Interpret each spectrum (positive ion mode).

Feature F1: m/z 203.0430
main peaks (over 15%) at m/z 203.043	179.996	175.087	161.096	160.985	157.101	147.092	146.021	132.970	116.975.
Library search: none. No confident formula. Collision energy 25.

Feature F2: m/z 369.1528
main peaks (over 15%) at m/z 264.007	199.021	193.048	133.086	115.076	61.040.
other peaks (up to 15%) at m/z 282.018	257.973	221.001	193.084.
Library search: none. No confident formula. By mass alone: 133.086 C6H13O3+, 115.076 C6H11O2+. Possible markers: 133.086 (polyethylene glycol unit). Collision energy 20.

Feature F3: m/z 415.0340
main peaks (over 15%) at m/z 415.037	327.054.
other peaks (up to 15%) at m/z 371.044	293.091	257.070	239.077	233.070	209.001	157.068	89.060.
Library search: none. No confident formula. By mass alone: 89.060 C4H9O2+. Collision energy 20.

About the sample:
Species named by the depositors: Homo sapiens
Study: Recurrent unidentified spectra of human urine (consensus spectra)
